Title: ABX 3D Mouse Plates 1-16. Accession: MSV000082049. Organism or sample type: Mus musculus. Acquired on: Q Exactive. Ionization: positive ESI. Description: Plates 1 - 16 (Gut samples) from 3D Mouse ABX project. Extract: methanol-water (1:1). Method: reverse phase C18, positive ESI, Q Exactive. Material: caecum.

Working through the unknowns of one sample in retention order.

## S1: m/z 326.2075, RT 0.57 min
70.066 100 C4H8N+
72.081 10 C4H10N+
84.081 13 C5H10N+
86.097 32 C5H12N+
110.072 14 C5H8N3+
116.071 20 C5H10NO2+
136.076 16 C8H10NO+
183.150 25 C10H19N2O+
211.145 26 C11H19N2O2+
213.124 91 C10H17N2O3+
Assignment: [M+H]+ of C16H27N3O4; a weak lead is Ile-Pro-Pro, CCC(C)C(N)C(=O)N1CCCC1C(=O)N1CCCC1C(=O)O or something close to it. Class: Polypeptides. Confidence 0.55.
Chance of each structure for C16H27N3O4 [M+H]+: Ile-Pro-Pro, CCC(C)C(N)C(=O)N1CCCC1C(=O)N1CCCC1C(=O)O (0.55) | Leu-Pro-Pro, CC(C)CC(N)C(=O)N1CCCC1C(=O)N1CCCC1C(=O)O (0.13) | something else (0.32)

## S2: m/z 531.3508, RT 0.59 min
70.066 13 C4H8N+
72.081 25 C4H10N+
84.081 100 C5H10N+
86.097 39 C5H12N+
129.102 86
191.103 14 C7H15N2O4+
197.165 15 C11H21N2O+
215.139 15 C10H19N2O3+
341.256 15 C17H33N4O3+
531.355 32 precursor
Assignment: Ion C24H47N6O7+, likely [M+H]+ of C24H46N6O7; structure open. Class: Carboxylic acids and derivatives. Confidence 0.80.

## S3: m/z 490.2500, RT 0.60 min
70.066 22 C4H8N+
72.081 24 C4H10N+
84.045 26 C4H6NO+
84.081 24 C5H10N+
86.097 100 C5H12N+
102.055 22 C4H8NO2+
129.103 28
147.113 16 C6H15N2O2+
187.108 20 C8H15N2O3+
215.140 15 C10H19N2O3+
Assignment: Ion C20H36N5O9+, likely [M+H]+ of C20H35N5O9; structure open. A better scan would help confirm this. Confidence 0.81.

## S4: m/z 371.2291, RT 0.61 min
70.066 96 C4H8N+
84.045 41 C4H6NO+
84.081 77 C5H10N+
86.097 100 C5H12N+
110.071 56 C5H8N3+
129.102 47
130.087 44 C6H12NO2+
136.076 68 C8H10NO+
147.113 47 C6H15N2O2+
371.231 69 precursor
Assignment: Best ion formula, uncertain: C17H31N4O5+. Confidence 0.69.

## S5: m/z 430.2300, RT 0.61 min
70.066 100 C4H8N+
72.081 48 C4H10N+
84.045 27 C4H6NO+
84.081 42 C5H10N+
86.097 55 C5H12N+
110.071 30 C5H8N3+
127.087 19 C6H11N2O+
129.102 36
130.086 18 C6H12NO2+
215.140 46 C10H19N2O3+
Assignment: Best ion formula, uncertain: C18H32N5O7+. Confidence 0.69.

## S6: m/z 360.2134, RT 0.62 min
70.066 9 C4H8N+
72.081 58 C4H10N+
84.081 30 C5H10N+
86.097 100 C5H12N+
110.072 9 C5H8N3+
129.102 33
147.113 10 C6H15N2O2+
148.061 16 C5H10NO4+
185.165 68 C10H21N2O+
213.160 23 C11H21N2O2+
Assignment: [M+H]+ of C16H29N3O6; a weak lead is Leu-Val-Glu, CC(C)CC(N)C(=O)NC(C(=O)NC(CCC(=O)O)C(=O)O)C(C)C or something close to it. Confidence 0.51.
Chance of each structure for C16H29N3O6 [M+H]+: Val-Ile-Glu, CCC(C)C(NC(=O)C(N)C(C)C)C(=O)NC(CCC(=O)O)C(=O)O (0.06) | Leu-Val-Glu, CC(C)CC(N)C(=O)NC(C(=O)NC(CCC(=O)O)C(=O)O)C(C)C (0.04) | Ile-Val-Glu, CCC(C)C(N)C(=O)NC(C(=O)NC(CCC(=O)O)C(=O)O)C(C)C (0.04) | something else (0.86)

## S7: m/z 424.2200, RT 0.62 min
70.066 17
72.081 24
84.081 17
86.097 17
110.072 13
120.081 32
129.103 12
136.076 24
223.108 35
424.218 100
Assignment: Small ions: 136.076 C8H10NO+, 120.081 C8H10N+, 110.072 C5H8N3+, 86.097 C5H12N+, 84.081 C5H10N+, 72.081 C4H10N+, 70.066 C4H8N+. Candidate ion formulas, none certain: C19H30N5O6+ (score 0.11, explains 92%). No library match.

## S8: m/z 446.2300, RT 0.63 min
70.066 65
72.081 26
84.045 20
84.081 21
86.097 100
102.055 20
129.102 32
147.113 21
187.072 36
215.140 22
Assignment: Small ions: 147.113 C6H15N2O2+, 102.055 C4H8NO2+, 86.097 C5H12N+, 84.081 C5H10N+, 84.045 C4H6NO+, 72.081 C4H10N+, 70.066 C4H8N+. Candidate ion formulas, none certain: C23H32N3O6+ (score 0.09, explains 100%). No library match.
